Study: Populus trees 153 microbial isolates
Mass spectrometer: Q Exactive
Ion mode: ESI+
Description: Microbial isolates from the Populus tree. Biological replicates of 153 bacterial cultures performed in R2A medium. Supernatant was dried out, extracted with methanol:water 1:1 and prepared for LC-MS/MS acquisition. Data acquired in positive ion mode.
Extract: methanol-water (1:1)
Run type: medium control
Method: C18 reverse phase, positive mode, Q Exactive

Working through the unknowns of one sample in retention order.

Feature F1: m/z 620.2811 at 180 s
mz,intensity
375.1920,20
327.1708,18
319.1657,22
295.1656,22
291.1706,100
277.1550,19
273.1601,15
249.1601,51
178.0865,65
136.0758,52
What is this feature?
Formula candidates: C30H42N3O11+, score 0.15. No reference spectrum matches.

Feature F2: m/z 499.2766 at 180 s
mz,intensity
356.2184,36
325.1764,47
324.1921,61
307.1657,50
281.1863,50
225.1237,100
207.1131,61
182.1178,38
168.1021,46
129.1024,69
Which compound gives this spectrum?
Best ion formula, uncertain: C23H39N4O8+. (p = 0.57).
Peak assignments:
- 168.1021 C9H14NO2+
- 182.1178 C10H16NO2+
- 207.1131 C11H15N2O2+
- 225.1237 C11H17N2O3+
- 281.1863 C15H25N2O3+
- 307.1657 C16H23N2O4+
- 324.1921 C16H26N3O4+
- 325.1764 C16H25N2O5+
- 356.2184 C17H30N3O5+

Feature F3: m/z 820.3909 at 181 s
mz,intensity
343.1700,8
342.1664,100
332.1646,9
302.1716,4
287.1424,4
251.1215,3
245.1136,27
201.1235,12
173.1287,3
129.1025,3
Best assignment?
Best ion formula, uncertain: C38H58N7O11S+. (p = 0.72).
Peak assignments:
- 201.1235 C9H17N2O3+
- 245.1136 C10H17N2O5+

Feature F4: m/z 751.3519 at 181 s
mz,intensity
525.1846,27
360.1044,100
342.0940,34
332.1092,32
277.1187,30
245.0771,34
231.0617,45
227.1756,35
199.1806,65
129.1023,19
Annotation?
Ion C34H51N6O13+, likely [M+H]+ of C34H50N6O13; structure open. (p = 0.88).
Peak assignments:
- 199.1806 C11H23N2O+
- 227.1756 C12H23N2O2+
- 245.0771 C9H13N2O6+
- 277.1187 C14H17N2O4+
- 332.1092 C12H18N3O8+
- 342.0940 C13H16N3O8+
- 360.1044 C13H18N3O9+

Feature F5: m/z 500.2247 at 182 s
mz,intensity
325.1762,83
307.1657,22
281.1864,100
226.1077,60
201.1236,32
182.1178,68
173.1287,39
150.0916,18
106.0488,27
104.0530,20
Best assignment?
Small ions: 173.1287 C8H17N2O2+, 150.0916 C9H12NO+. No confident formula. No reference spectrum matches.

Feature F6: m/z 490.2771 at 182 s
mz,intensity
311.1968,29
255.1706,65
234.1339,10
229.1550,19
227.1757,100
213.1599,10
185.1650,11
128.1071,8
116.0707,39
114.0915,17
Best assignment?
Best ion formula, uncertain: C22H40N3O9+. This spectrum alone may not be enough to confirm it. (p = 0.76).
Peak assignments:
- 114.0915 C6H12NO+
- 116.0707 C5H10NO2+
- 128.1071 C7H14NO+
- 185.1650 C10H21N2O+
- 213.1599 C11H21N2O2+
- 227.1757 C12H23N2O2+
- 229.1550 C11H21N2O3+
- 234.1339 C10H20NO5+
- 255.1706 C13H23N2O3+
- 311.1968 C16H27N2O4+

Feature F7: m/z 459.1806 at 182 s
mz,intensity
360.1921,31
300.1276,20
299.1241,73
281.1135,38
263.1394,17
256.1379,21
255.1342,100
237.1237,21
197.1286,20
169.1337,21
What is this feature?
Ion C20H31N2O8S+, likely [M+H]+ of C20H30N2O8S; structure open. This scan alone may not settle the call. (p = 0.72).
Peak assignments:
- 169.1337 C9H17N2O+
- 197.1286 C10H17N2O2+
- 237.1237 C12H17N2O3+
- 255.1342 C12H19N2O4+
- 263.1394 C14H19N2O3+
- 281.1135 C13H17N2O5+
- 299.1241 C13H19N2O6+

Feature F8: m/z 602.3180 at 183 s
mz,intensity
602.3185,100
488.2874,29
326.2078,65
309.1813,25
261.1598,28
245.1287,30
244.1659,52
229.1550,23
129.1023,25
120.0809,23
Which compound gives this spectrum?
Ion C30H44N5O8+, likely [M+H]+ of C30H43N5O8; structure open. This scan alone may not settle the call. (p = 0.88).
Peak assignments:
- 229.1550 C11H21N2O3+
- 244.1659 C11H22N3O3+
- 245.1287 C14H17N2O2+
- 261.1598 C15H21N2O2+
- 309.1813 C16H25N2O4+
- 326.2078 C16H28N3O4+
- 488.2874 C25H38N5O5+
- 602.3185 precursor

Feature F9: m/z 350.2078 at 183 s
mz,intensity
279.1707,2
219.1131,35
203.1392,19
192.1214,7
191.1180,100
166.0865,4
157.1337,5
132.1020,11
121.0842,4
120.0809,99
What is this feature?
[M+H]+ of C18H27N3O4; a weak lead is Ala-Phe-Ile, CCC(C)C(NC(=O)C(Cc1ccccc1)NC(=O)C(C)N)C(=O)O or something close to it. (p = 0.51).
Structure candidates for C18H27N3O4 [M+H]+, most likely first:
- Ala-Phe-Leu, CC(C)CC(NC(=O)C(Cc1ccccc1)NC(=O)C(C)N)C(=O)O (16%)
- Ala-Phe-Ile, CCC(C)C(NC(=O)C(Cc1ccccc1)NC(=O)C(C)N)C(=O)O (12%)
- other (72%)
Peak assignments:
- 132.1020 C6H14NO2+
- 157.1337 C8H17N2O+
- 166.0865 C9H12NO2+
- 191.1180 C11H15N2O+
- 203.1392 C9H19N2O3+
- 219.1131 C12H15N2O2+

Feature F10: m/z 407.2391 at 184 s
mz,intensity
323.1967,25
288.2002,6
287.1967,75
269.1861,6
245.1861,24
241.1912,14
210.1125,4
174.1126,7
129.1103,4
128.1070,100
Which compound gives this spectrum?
Ion C18H35N2O8+, likely [M+H]+ of C18H34N2O8; structure open. This scan alone may not settle the call. (p = 0.80).
Peak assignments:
- 128.1070 C7H14NO+
- 174.1126 C8H16NO3+
- 241.1912 C13H25N2O2+
- 245.1861 C12H25N2O3+
- 269.1861 C14H25N2O3+
- 287.1967 C14H27N2O4+
- 323.1967 C17H27N2O4+ (CH8O4 lost)

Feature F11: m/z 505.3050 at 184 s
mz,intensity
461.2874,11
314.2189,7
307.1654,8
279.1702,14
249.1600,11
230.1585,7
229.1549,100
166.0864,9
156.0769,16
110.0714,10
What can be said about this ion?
Small ions: 156.0769 C6H10N3O2+, 110.0714 C5H8N3+. No confident formula. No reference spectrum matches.

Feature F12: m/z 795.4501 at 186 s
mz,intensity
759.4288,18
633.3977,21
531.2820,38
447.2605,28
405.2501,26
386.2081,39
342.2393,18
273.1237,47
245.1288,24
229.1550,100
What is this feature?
Neutral losses: 2 H2O to 759.4288, C6H10O5 to 633.3977. No confident formula. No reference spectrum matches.

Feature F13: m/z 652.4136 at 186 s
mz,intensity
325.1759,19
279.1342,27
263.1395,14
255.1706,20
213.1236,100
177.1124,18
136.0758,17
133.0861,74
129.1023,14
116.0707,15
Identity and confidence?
Ion formula C28H62NO15+; adduct and structure open. Much of the strong signal is not assigned to this ion.

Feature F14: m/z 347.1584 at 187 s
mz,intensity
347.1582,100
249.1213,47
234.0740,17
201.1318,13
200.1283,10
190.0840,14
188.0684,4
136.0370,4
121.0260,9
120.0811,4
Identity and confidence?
Ion C16H24N2NaO5+, likely [M+Na]+ of C16H24N2O5; structure open. (p = 0.87).
Peak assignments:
- 121.0260 C5H6NaO2+
- 136.0370 C5H7NNaO2+
- 188.0684 C9H11NNaO2+
- 190.0840 C9H13NNaO2+
- 200.1283 C10H18NO3+
- 234.0740 C10H13NNaO4+
- 249.1213 C11H18N2NaO3+ (C5H6O2 lost)
- 347.1582 precursor

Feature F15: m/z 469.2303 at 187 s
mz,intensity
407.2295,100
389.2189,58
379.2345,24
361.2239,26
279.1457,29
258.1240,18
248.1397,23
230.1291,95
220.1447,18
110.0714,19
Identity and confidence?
Small ions: 110.0714 C5H8N3+. Possible markers: 110.0714 (histidine immonium). Formula candidates: C21H33N4O8+, score 0.38. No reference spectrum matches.
